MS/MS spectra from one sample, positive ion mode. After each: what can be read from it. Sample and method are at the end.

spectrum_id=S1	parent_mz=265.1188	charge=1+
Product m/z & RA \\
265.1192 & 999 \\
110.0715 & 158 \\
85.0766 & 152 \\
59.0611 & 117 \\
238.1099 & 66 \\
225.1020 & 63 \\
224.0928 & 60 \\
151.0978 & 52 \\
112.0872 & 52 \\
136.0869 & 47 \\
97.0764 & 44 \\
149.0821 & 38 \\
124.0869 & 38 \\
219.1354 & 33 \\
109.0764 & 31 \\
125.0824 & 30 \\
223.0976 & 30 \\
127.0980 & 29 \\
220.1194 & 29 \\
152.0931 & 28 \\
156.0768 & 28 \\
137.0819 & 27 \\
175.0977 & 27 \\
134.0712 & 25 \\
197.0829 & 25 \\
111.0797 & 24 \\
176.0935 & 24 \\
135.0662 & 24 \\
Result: Ion formula probably C13H17N2O4+. A better scan would help confirm this. Estimated probability 0.75. RT = 11.5 min.
Peak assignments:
m/z 59.0611 C2H7N2+
m/z 85.0766 C4H9N2+
m/z 97.0764 C5H9N2+
m/z 109.0764 C6H9N2+
m/z 111.0797 C7H11O+
m/z 135.0662 C5H11O4+
m/z 137.0819 C5H13O4+
m/z 149.0821 C6H13O4+
m/z 176.0935 C10H12N2O+•
m/z 220.1194 C12H16N2O2+•
m/z 223.0976 C12H15O4+ (CH2N2 lost)
m/z 224.0928 C11H14NO4+ (C2H3N lost)
m/z 265.1192 C13H17N2O4+ (precursor)

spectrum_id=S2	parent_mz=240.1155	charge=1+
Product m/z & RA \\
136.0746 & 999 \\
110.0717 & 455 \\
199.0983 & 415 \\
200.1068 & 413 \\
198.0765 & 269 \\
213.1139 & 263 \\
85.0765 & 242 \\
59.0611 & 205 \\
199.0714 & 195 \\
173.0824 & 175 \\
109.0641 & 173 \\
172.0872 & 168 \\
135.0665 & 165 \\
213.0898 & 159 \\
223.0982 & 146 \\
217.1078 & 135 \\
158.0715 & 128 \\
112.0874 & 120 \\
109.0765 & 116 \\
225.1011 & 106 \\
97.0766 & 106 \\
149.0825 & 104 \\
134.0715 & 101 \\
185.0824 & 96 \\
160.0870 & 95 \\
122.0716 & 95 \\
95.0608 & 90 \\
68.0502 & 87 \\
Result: Reads as calcium adduct ion (CaC10H20N2O2+). Estimated probability 0.65. RT = 11.8 min

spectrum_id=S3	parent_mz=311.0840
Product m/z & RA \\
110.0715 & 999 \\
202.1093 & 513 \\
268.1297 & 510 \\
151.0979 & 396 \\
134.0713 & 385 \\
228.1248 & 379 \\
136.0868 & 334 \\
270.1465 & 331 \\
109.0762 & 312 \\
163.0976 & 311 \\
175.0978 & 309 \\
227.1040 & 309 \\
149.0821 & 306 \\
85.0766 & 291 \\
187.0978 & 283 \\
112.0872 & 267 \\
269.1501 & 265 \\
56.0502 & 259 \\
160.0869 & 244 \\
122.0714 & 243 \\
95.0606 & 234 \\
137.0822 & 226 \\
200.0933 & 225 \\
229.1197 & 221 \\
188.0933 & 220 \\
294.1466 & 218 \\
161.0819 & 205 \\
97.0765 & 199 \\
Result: Fragments with one fitting formula: 109.0762 C6H9N2+, 97.0765 C5H9N2+, 95.0606 C5H7N2+, 85.0766 C4H9N2+, 56.0502 C3H6N+. No confident formula. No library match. RT = 11.9 min

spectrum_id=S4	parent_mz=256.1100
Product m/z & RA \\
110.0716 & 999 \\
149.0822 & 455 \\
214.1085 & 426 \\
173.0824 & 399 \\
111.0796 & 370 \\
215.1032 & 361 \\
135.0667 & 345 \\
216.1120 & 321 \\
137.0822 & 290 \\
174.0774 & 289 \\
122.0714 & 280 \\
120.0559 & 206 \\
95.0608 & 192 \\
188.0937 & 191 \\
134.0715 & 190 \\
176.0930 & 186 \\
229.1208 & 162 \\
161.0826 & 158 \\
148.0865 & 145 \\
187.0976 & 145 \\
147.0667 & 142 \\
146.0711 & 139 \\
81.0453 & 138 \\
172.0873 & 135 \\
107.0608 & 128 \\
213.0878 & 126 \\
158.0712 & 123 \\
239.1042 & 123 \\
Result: Reads as magnesium adduct ion (MgC18H16+). Estimated probability 0.51. RT = 11.9 min

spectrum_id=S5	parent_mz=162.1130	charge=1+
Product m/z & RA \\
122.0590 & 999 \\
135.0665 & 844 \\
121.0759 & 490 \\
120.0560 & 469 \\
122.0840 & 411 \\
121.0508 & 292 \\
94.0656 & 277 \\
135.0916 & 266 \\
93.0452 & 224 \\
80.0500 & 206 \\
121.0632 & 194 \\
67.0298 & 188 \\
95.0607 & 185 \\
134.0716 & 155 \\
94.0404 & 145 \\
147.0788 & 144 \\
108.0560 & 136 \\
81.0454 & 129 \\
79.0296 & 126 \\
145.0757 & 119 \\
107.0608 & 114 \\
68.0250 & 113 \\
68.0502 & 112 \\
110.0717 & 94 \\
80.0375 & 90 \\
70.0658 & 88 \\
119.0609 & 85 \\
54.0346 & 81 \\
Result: Ion formula C7H16NO3+; adduct and structure open. A better scan would help confirm this. Some main peaks are unassigned, so the spectrum may be mixed. RT = 12.0 min

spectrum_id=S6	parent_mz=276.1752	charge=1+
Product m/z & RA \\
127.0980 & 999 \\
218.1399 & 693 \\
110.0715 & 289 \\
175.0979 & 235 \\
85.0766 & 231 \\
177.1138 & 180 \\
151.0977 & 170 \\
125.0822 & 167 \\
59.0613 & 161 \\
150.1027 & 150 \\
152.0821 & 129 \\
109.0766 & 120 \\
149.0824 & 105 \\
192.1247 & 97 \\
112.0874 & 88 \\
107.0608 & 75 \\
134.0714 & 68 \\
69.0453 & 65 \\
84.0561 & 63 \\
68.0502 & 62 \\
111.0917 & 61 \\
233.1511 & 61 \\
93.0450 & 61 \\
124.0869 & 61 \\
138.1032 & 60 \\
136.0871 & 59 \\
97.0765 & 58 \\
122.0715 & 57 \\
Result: Fragments with one fitting formula: 111.0917 C6H11N2+, 97.0765 C5H9N2+, 85.0766 C4H9N2+, 69.0453 C3H5N2+, 68.0502 C4H6N+, 59.0613 C2H7N2+. No confident formula. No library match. RT = 12.1 min

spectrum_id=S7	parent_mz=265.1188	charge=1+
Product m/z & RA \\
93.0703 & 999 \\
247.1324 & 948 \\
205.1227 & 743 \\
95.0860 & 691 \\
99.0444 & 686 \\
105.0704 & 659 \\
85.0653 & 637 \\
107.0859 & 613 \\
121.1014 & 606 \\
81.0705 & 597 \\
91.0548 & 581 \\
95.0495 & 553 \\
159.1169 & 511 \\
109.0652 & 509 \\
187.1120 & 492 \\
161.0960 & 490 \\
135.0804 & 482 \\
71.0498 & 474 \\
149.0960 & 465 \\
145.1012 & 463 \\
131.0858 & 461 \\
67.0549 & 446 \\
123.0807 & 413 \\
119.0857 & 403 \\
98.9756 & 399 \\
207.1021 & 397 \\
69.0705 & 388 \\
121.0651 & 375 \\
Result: Ion formula probably C13H17N2O4+. A better scan would help confirm this. Estimated probability 0.83. RT = 12.3 min.
Structure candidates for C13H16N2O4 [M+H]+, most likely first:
Phenylacetylglutamine, NC(=O)CCC(NC(=O)Cc1ccccc1)C(=O)O, p=0.17
something else, p=0.83
Peak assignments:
m/z 67.0549 C5H7+
m/z 69.0705 C5H9+
m/z 71.0498 C4H7O+
m/z 81.0705 C6H9+
m/z 85.0653 C5H9O+
m/z 91.0548 C7H7+
m/z 93.0703 C7H9+
m/z 95.0495 C6H7O+
m/z 95.0860 C7H11+
m/z 99.0444 C5H7O2+
m/z 105.0704 C8H9+
m/z 107.0859 C8H11+
m/z 109.0652 C7H9O+
m/z 119.0857 C9H11+
m/z 121.0651 C8H9O+
m/z 121.1014 C9H13+
m/z 131.0858 C10H11+
m/z 135.0804 C9H11O+
m/z 145.1012 C11H13+
m/z 149.0960 C10H13O+
m/z 159.1169 C12H15+
m/z 161.0960 C11H13O+
m/z 207.1021 C12H15O3+ (CH2N2O lost)

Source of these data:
Source given for the study: chemicals
Instrument: Q Exactive Plus
Sample: dose: 0.05 uM; time: 10080 min; material: cyclobenzaprine; setting: Metal surface
Dataset: Swabbing Project Massive Documents data
MassIVE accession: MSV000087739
